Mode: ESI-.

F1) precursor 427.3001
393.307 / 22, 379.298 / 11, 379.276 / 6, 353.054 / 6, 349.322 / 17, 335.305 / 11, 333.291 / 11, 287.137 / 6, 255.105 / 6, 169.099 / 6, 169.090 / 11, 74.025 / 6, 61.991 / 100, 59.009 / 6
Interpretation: Small ions: 74.025 C2H4NO2-. The spectrum may be mixed. RT 2.0 min.

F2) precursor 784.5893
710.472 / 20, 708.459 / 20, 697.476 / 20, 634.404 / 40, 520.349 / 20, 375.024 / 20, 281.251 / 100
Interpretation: Tentative composition C44H83NO8P-. The spectrum may be mixed. RT 2.0 min.

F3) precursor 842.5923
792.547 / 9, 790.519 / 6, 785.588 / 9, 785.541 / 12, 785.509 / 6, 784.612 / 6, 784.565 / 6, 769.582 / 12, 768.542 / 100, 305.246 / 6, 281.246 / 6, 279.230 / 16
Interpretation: Composition C46H85NO10P-; not identified further. Some main peaks are unassigned, so the spectrum may be mixed. RT 2.0 min.

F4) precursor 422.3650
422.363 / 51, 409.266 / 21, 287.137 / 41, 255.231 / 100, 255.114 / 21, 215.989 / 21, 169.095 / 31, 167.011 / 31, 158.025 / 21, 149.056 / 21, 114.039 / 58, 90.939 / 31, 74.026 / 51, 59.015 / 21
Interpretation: Tentative composition C26H48NO3-. This scan alone may not settle the call. Some main peaks are unassigned, so the spectrum may be mixed. The spectrum may be mixed. RT 2.0 min.

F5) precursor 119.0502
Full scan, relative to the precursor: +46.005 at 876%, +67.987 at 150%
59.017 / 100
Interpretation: Tentative composition C8H7O-. This scan alone may not settle the call. Some main peaks are unassigned, so the spectrum may be mixed. RT 2.0 min.

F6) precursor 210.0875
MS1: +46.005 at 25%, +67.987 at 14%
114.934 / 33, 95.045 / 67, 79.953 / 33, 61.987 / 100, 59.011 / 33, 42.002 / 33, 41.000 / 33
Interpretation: Composition C9H12N3O3-; not identified further. This scan alone may not settle the call. Some main peaks are unassigned, so the spectrum may be mixed. RT 2.0 min.

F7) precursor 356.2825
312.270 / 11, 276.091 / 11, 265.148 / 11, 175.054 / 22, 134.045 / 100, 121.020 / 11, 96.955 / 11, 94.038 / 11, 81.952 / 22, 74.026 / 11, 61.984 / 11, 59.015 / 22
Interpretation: Small ions: 74.026 C2H4NO2-, 59.015 C2H3O2-. The spectrum may be mixed. RT 2.1 min.

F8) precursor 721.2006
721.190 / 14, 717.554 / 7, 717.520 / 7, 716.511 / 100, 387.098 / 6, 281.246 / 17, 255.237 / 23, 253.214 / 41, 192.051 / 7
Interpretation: Tentative composition C30H34BrN12O5-. This scan alone may not settle the call. Some main peaks are unassigned, so the spectrum may be mixed. The spectrum may be mixed. RT 2.1 min.

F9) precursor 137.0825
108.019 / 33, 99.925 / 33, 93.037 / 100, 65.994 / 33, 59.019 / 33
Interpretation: Tentative composition C5H13O4-. Some main peaks are unassigned, so the spectrum may be mixed. The spectrum may be mixed. RT 2.1 min.

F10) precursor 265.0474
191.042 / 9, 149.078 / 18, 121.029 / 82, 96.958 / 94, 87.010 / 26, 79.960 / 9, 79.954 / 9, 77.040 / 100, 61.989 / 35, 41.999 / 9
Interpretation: Small ions: 87.010 C3H3O3-, 77.040 C6H5-. The spectrum may be mixed. RT 2.1 min.

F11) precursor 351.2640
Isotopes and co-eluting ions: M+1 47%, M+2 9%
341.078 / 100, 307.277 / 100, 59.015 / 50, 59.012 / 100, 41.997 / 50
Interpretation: Tentative composition C20H35N2O3-. Possibly formed in the source. RT 2.1 min.
Annotated peaks: m/z 41.997 CNO-; m/z 59.015 C2H3O2-; m/z 307.277 C19H35N2O- (CO2 lost)

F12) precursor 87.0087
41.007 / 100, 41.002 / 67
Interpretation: Composition C3H3O3-; not identified further. This scan alone may not settle the call. RT 2.1 min.

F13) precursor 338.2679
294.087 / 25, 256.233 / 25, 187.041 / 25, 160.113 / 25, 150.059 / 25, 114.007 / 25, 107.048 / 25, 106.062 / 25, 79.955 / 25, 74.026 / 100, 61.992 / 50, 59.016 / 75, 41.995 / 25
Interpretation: Tentative composition C20H36NO3-. This scan alone may not settle the call. Some main peaks are unassigned, so the spectrum may be mixed. RT 2.1 min.

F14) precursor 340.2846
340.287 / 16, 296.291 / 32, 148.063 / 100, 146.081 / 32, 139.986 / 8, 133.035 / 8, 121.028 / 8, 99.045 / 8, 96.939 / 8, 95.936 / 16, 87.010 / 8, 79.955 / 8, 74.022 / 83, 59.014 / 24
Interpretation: Tentative composition C20H38NO3-. Some main peaks are unassigned, so the spectrum may be mixed. RT 2.1 min.

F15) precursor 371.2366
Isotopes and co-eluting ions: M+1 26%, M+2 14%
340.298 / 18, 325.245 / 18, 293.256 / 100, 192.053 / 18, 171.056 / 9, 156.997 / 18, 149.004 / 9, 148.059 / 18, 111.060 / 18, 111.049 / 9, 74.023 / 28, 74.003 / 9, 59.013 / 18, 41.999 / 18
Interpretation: Small ions: 74.023 C2H4NO2-, 59.013 C2H3O2-. RT 2.1 min.

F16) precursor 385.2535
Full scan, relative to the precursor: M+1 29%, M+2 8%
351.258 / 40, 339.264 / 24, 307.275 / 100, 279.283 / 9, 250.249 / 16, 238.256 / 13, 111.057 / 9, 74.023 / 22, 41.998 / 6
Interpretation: Composition C20H37N2O3S-; not identified further. This scan alone may not settle the call. RT 2.1 min.
Annotated peaks: m/z 41.998 CNO-; m/z 74.023 C2H4NO2-; m/z 111.057 C5H7N2O-; m/z 238.256 C16H32N-; m/z 279.283 C18H35N2-; m/z 307.275 C19H35N2O- (CH2O2S lost); m/z 339.264 C19H35N2O3- (CH2S lost)

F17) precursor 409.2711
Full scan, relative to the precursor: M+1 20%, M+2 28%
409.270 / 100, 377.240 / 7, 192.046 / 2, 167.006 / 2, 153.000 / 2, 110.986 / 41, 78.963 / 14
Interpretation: Tentative composition C20H42O6P-. This scan alone may not settle the call. RT 2.2 min.
Possible structures for C20H43O6P [M-H]- (probability): mlpa(O-16:0), CCCCCCCCCCCCCCCCOCC(O)COP(=O)(O)OC (9%); 2,3-dioctoxypropyl methyl hydrogen phosphate, CCCCCCCCOCC(COP(=O)(O)OC)OCCCCCCCC (5%); other (86%)
Annotated peaks: m/z 110.986 CH4O4P-; m/z 409.270 C20H42O6P- precursor

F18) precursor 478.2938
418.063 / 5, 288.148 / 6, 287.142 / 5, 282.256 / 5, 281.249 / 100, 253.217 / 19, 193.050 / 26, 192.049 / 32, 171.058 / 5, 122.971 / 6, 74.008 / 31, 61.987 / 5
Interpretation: Ion C23H45NO7P-, likely [M-H]- of C23H46NO7P; structure open. This scan alone may not settle the call. The spectrum may be mixed. RT 2.2 min.
Annotated peaks: m/z 193.050 C10H9O4-; m/z 253.217 C16H29O2-; m/z 281.249 C18H33O2-; m/z 287.142 C14H24O4P-

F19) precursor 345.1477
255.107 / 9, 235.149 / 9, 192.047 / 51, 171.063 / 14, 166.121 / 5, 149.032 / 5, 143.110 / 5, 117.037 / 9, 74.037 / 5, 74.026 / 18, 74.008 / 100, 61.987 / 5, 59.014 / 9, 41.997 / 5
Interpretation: Small ions: 74.026 C2H4NO2-, 59.014 C2H3O2-. RT 2.3 min.

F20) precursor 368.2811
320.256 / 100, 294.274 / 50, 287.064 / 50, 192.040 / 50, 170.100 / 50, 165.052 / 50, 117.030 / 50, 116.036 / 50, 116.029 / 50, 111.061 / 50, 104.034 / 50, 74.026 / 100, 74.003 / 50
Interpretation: Tentative composition C21H38NO4-. This scan alone may not settle the call. The spectrum may be mixed. RT 2.3 min.

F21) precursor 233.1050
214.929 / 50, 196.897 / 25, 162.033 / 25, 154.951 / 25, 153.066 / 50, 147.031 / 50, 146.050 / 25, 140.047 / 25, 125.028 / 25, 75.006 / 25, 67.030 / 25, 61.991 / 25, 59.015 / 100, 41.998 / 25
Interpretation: Tentative composition C11H13N4O2-. This scan alone may not settle the call. The spectrum may be mixed. RT 2.3 min.
Annotated peaks: m/z 41.998 CNO-; m/z 59.015 C2H3O2-; m/z 67.030 C3H3N2-; m/z 140.047 C5H6N3O2- (C6H7N lost); m/z 153.066 C7H9N2O2- (C4H4N2 lost)

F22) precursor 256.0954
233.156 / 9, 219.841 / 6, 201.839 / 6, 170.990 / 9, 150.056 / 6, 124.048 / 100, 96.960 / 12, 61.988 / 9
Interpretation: Ion C10H14N3O5-, likely [M-H]- of C10H15N3O5; structure open. This scan alone may not settle the call. RT 2.3 min.
Annotated peaks: m/z 150.056 C8H8NO2-

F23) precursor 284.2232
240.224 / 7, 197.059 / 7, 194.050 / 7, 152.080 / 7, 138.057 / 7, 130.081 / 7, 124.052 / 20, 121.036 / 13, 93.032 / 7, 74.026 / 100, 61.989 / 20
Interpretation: Tentative composition C16H30NO3-. RT 2.3 min.
Annotated peaks: m/z 74.026 C2H4NO2-

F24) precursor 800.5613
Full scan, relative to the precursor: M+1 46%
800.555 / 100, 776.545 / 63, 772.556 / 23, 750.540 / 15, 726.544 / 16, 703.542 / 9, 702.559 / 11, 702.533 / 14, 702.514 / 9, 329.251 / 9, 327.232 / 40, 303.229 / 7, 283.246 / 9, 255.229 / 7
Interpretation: Tentative composition C47H79NO7P-. This scan alone may not settle the call. RT 2.3 min.

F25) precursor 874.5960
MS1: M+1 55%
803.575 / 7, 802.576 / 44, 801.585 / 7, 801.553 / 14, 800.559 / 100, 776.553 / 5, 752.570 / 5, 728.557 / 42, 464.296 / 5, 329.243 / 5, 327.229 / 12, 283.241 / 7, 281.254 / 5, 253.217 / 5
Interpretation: Likely the lipid PC O-40:8 (C48H82NO7P, [M+CH3COO]-). This scan alone may not settle the call. RT 2.3 min.
Annotated peaks: m/z 253.217 C16H29O2-; m/z 283.241 C21H31-; m/z 327.229 C15H36O5P-; m/z 776.553 C45H79NO7P- (C5H6O2 lost); m/z 800.559 C47H79NO7P- (C3H6O2 lost); m/z 802.576 C47H81NO7P- (C3H4O2 lost)

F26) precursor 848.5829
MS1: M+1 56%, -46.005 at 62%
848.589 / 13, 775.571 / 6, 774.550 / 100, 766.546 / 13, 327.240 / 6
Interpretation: Tentative composition C48H83NO9P-. This scan alone may not settle the call. RT 2.3 min.

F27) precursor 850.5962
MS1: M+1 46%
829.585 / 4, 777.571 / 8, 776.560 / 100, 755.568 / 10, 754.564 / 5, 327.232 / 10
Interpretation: Tentative composition C48H85NO9P-. RT 2.3 min.

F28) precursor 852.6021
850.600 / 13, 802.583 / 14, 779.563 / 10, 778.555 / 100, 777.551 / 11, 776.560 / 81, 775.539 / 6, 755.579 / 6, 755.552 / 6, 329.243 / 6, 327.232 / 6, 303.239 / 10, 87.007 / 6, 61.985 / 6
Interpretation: Likely the lipid PC O-38:6 (C46H82NO7P, [M+CH3COO]-). What was isolated is the M+2 isotope of that ion. RT 2.3 min.

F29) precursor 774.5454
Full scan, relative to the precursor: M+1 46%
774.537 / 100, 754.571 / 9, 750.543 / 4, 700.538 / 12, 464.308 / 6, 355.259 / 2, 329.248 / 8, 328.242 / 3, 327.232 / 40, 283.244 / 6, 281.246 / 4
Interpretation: Tentatively the lipid PE O-40:7 (C45H78NO7P, [M-H]-). RT 2.3 min.
Annotated peaks: m/z 281.246 C18H33O2-; m/z 283.244 C21H31-; m/z 329.248 C22H33O2-; m/z 355.259 C17H40O5P-; m/z 700.538 C43H75NO4P- (C2H2O3 lost); m/z 774.537 C45H77NO7P- precursor

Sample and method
Sample origin: Homo sapiens
Instrument: ABI Sciex 6600 TripleTOF
Preparation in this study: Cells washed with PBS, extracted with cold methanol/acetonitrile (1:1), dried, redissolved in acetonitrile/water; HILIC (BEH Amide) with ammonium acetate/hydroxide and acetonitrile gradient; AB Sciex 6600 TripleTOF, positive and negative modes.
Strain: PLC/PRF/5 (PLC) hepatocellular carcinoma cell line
Material: Cultured cells
Genotype: circLARP2 knockout
This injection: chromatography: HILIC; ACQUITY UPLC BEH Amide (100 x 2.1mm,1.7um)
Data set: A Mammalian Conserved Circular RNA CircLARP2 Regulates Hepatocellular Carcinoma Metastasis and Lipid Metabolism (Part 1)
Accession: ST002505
